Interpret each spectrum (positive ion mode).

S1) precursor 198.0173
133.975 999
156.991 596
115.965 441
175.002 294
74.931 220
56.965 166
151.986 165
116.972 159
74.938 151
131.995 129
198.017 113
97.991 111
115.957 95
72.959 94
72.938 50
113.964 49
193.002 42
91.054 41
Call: Reads as inorganic or metal-containing ion. It comes off at 2205 s.

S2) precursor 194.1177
194.117 999 C11H16NO2+ (precursor)
135.044 915 C8H7O2+ (loss of C3H9N)
58.066 239 C3H8N+
107.049 169 C7H7O+ (loss of C4H9NO)
Call: Tentatively (4-carboxyphenyl)methyl-trimethylazanium, C[N+](C)(C)Cc1ccc(C(=O)O)cc1 (C11H16NO2, [M]+). It comes off at 2206 s.
Possible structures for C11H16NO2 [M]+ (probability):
- 0.58 (4-carboxyphenyl)methyl-trimethylazanium, C[N+](C)(C)Cc1ccc(C(=O)O)cc1
- 0.06 (3-carboxyphenyl)methyl-trimethylazanium, C[N+](C)(C)Cc1cccc(C(=O)O)c1
- 0.36 none of these

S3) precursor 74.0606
74.060 999 C3H8NO+ (precursor)
56.050 764 C3H6N+ (loss of H2O)
57.034 314 C3H5O+ (loss of NH3)
57.045 91
Call: Best ion formula, uncertain: C3H8NO+. It comes off at 2206 s.
Possible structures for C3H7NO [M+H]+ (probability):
- 0.15 2-aminoprop-2-en-1-ol, C=C(N)CO
- 0.11 N-Methylacetamide, CNC(C)=O
- 0.09 Propanamide, CCC(N)=O
- 0.08 3-aminoprop-2-en-1-ol, NC=CCO
- 0.07 Aminoacetone, CC(=O)CN
- 0.50 none of these

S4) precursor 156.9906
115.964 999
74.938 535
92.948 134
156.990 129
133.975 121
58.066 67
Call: Reads as inorganic or metal-containing ion. It comes off at 2208 s.

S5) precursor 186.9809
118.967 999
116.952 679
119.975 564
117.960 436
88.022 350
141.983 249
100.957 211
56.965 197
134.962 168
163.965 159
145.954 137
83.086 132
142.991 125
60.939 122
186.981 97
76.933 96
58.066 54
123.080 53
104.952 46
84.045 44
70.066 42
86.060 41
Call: Reads as inorganic or metal-containing ion. It comes off at 2209 s.

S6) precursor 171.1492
171.149 999 C9H19N2O+ (precursor)
72.045 977 C3H6NO+ (loss of C6H13N)
89.071 876 C3H9N2O+ (loss of C6H10)
88.953 337
83.086 260 C6H11+ (loss of C3H8N2O)
55.055 195 C4H7+
84.045 61 C4H6NO+ (loss of C5H13N)
62.982 48
Call: Tentatively 3-Cyclohexyl-1,1-dimethylurea, CN(C)C(=O)NC1CCCCC1 (C9H18N2O, [M+H]+). It comes off at 2210 s.
Possible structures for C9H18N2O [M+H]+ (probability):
- 0.56 3-Cyclohexyl-1,1-dimethylurea, CN(C)C(=O)NC1CCCCC1
- 0.44 none of these

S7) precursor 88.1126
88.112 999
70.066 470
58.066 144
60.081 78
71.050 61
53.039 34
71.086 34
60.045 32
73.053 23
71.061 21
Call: Ion C5H14N+, likely [M+H]+ of C5H13N; structure open. It comes off at 2210 s.

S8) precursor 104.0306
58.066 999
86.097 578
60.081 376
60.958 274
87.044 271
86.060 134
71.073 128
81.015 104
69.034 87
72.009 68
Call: No annotation. It comes off at 2210 s.

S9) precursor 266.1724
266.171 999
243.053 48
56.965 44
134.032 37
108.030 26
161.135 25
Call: The ion is C13H25NNaO3+. This ion alone may not settle the call. It comes off at 2210 s.

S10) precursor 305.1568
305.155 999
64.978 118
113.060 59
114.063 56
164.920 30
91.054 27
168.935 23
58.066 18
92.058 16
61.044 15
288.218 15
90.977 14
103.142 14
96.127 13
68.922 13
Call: Fragments with one fitting formula: 113.060 C6H9O2+, 91.054 C7H7+, 58.066 C3H8N+. It comes off at 2211 s.

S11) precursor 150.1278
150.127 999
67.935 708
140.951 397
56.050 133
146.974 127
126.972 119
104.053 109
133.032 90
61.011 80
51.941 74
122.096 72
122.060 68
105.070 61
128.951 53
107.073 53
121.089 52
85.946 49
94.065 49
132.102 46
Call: Best ion formula, uncertain: C10H16N+. This spectrum alone may not be enough to confirm it. It comes off at 2211 s.

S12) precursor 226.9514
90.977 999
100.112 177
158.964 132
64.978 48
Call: Reads as inorganic or metal-containing ion. It comes off at 2214 s.

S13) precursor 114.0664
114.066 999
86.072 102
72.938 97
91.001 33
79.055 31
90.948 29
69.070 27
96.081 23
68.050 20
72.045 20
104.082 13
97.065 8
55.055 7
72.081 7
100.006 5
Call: The ion is C4H8N3O+. A better scan would help confirm this. It comes off at 2215 s.

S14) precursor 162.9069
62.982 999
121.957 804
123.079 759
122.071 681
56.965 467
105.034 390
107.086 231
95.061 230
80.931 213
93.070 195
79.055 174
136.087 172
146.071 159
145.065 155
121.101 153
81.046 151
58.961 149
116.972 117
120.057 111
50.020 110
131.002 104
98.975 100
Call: Unknown. It comes off at 2215 s.

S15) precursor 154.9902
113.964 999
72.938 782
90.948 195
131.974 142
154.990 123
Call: Reads as inorganic or metal-containing ion. It comes off at 2219 s.

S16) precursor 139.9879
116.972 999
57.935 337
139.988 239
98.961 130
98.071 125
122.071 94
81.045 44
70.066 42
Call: Unassigned. It comes off at 2220 s.

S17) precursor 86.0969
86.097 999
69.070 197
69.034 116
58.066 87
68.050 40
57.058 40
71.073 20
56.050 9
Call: Losses from the precursor: NH3 to 69.070, C2H4 to 58.066. It comes off at 2221 s.

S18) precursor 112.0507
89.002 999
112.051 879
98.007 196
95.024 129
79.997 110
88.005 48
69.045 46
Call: Best ion formula, uncertain: C4H6N3O+. Much of the strong signal is not assigned to this ion. It comes off at 2221 s.

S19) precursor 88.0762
88.076 999 C4H10NO+ (precursor)
70.066 285 C4H8N+ (loss of H2O)
58.066 94 C3H8N+ (loss of CH2O)
71.050 40 C4H7O+ (loss of NH3)
60.081 35 C3H10N+ (loss of CO)
71.086 24
53.039 22 C4H5+ (loss of H2O + NH3)
60.045 18 C2H6NO+ (loss of C2H4)
Call: Ion C4H10NO+, likely [M+H]+ of C4H9NO; structure open. It comes off at 2222 s.
Possible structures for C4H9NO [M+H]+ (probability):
- 0.07 2-methylazetidin-2-ol, CC1(O)CCN1
- 0.05 3-aminobut-3-en-2-ol, C=C(N)C(C)O
- 0.03 1-imino-2-methylpropan-2-ol, CC(C)(O)C=N
- 0.85 none of these

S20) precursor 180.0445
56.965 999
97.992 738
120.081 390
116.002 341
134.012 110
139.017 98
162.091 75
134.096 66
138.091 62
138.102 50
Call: Probably not a sample metabolite as such: calcium adduct ion, CaC6H10N3O+. It comes off at 2223 s.

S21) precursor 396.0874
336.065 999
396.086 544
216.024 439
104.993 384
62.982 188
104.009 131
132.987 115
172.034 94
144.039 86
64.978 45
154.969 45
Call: Losses from the precursor: C2H4O2 to 336.065, C6H12O6 to 216.024. It comes off at 2223 s.

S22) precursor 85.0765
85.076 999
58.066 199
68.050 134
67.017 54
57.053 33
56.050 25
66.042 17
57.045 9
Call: Losses from the precursor: NH3 to 68.050, HCN to 58.066. It comes off at 2224 s.

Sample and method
Instrument: Q Exactive Plus
This injection: run type: blank; method: C8 reverse phase, positive mode ddMS2, Q Exactive Plus
Title: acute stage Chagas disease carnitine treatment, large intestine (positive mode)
